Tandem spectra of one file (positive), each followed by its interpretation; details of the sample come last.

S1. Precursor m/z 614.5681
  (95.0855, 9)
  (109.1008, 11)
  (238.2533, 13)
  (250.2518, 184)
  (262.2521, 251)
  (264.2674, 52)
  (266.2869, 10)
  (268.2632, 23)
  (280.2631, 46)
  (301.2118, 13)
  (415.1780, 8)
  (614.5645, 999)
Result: Formula candidates: C37H76NO5+, score 0.89. Assuming C37H76NO5+: assigned ions: 280.2631 C18H34NO+, 268.2632 C17H34NO+, 264.2674 C18H34N+, 262.2521 C18H32N+, 250.2518 C17H32N+, 238.2533 C16H32N+, 109.1008 C8H13+. Elutes at 60.9 min.

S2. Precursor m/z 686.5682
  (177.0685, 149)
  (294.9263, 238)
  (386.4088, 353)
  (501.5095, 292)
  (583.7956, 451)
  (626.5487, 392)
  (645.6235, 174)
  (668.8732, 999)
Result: The ion is C43H76NO5+. A better scan would help confirm this. Elutes at 60.9 min.

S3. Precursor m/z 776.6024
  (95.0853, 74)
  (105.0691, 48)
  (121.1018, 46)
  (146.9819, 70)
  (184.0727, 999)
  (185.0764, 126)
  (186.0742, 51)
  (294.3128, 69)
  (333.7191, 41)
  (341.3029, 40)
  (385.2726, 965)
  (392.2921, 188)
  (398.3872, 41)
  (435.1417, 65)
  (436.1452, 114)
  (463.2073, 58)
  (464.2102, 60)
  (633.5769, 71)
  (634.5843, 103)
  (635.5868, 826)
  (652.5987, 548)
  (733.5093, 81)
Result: Losses from the precursor: C2H8NO4P to 635.5868. Low-mass fragments fit 95.0853 C7H11+. Elutes at 60.9 min.

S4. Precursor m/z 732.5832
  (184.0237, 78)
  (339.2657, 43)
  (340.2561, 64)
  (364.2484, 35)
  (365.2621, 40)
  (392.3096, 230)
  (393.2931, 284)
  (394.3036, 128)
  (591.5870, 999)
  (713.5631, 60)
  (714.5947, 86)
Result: Ion C41H83NO7P+, likely [M+H]+ of C41H82NO7P; structure open. Likely class: Glycerophospholipids. A better scan would help confirm this. (p = 0.75). Elutes at 60.9 min.
Peaks:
339.2657 C17H40O4P+

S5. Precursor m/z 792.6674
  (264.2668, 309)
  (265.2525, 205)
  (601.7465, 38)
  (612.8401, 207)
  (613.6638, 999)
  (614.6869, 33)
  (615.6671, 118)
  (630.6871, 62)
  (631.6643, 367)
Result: Ion formula probably C48H90NO7+. (p = 0.80). Elutes at 61.0 min.
Peaks:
630.6871 C44H88N+
613.6638 C44H85+
265.2525 C18H33O+
264.2668 C18H34N+

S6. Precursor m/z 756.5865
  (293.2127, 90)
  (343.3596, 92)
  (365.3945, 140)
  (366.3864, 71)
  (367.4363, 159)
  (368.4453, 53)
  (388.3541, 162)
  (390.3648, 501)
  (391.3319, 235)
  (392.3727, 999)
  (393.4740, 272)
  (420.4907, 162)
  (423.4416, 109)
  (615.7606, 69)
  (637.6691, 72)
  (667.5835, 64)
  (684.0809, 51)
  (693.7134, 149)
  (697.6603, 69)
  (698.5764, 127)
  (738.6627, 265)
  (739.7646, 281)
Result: Ion formula probably C43H83NO7P+. Some main peaks are unassigned, so the spectrum may be mixed. Elutes at 61.0 min.

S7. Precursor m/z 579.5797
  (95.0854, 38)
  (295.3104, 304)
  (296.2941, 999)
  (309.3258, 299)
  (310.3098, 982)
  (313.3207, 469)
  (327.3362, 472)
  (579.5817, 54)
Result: [M+H]+ of C37H74N2O2; probably N-[2-(heptadecanoylamino)ethyl]octadecanamide, CCCCCCCCCCCCCCCCCC(=O)NCCNC(=O)CCCCCCCCCCCCCCCC or a near isomer. Likely class: Fatty Acyls. (p = 0.74). Elutes at 61.1 min.
Peaks:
579.5817 C37H75N2O2+ (precursor)
327.3362 C20H43N2O+
313.3207 C19H41N2O+
310.3098 C20H40NO+
309.3258 C20H41N2+
296.2941 C19H38NO+
295.3104 C19H39N2+
Candidates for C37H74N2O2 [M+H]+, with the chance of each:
N-[2-(heptadecanoylamino)ethyl]octadecanamide, CCCCCCCCCCCCCCCCCC(=O)NCCNC(=O)CCCCCCCCCCCCCCCC (74%)
not listed (26%)

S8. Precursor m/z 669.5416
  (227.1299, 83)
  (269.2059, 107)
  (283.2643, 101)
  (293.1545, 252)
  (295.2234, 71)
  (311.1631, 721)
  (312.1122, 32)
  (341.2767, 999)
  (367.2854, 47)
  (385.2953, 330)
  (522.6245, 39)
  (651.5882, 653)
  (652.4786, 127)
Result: Ion formula probably C43H73O5+. Elutes at 61.1 min.

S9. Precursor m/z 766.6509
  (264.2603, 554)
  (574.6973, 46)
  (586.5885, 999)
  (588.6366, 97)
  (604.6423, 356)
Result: A weak lead: HexCer 40:1;O2, C46H89NO8, [M+H-H2O]+. (p = 0.60). Elutes at 61.1 min.
Peaks:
586.5885 C40H76NO+

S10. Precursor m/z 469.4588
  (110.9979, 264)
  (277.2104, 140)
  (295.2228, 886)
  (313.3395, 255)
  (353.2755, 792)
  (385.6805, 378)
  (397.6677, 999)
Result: Ion formula probably C30H61O3+. A better scan would help confirm this. Elutes at 61.1 min.

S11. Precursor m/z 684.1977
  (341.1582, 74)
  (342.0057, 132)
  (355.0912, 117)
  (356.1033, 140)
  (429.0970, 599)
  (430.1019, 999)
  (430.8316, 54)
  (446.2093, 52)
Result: Reads as siloxane background ion. A better scan would help confirm this. (p = 0.93). Elutes at 61.2 min.

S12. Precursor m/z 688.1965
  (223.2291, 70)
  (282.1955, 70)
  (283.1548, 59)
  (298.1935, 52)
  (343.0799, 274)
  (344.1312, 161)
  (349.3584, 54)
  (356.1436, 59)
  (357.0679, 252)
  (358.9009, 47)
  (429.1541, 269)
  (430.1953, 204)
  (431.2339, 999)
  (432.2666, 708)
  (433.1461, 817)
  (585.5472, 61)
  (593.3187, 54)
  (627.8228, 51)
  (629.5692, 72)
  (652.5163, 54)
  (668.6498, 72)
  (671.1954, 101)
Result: Formula candidates: C34H35NNaO13+, score 0.14. Elutes at 61.2 min.

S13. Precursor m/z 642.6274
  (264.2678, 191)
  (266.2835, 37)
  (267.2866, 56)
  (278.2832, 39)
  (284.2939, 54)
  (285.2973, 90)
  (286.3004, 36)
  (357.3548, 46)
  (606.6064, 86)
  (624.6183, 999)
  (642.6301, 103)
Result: Ion formula probably C40H82NO4+. What was isolated is the M+2 isotope of that ion. Elutes at 61.5 min.

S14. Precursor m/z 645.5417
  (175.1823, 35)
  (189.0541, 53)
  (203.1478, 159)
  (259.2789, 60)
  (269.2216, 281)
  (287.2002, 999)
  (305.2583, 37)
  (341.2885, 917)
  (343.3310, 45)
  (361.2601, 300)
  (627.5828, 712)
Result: Ion formula probably C41H73O5+. A better scan would help confirm this. Some main peaks are unassigned, so the spectrum may be mixed. Elutes at 61.5 min.

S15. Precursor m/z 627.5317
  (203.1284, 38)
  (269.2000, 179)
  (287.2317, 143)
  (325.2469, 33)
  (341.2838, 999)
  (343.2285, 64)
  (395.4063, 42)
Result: Ion formula probably C41H71O4+. Elutes at 61.6 min.
Peaks:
341.2838 C24H37O+

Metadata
Source: Mus musculus
Mass spectrometer: LTQ Orbitrap Velos
Study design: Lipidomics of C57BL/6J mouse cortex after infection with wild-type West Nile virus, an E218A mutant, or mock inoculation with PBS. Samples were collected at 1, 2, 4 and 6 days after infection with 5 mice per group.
Material: brain cortex
Strain: C57BL/6J
Method: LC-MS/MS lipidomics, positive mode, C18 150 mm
Treatment: wild-type West Nile virus
Time: 6 days
Extract: MPLEx chloroform/methanol, lipid phase
Dataset: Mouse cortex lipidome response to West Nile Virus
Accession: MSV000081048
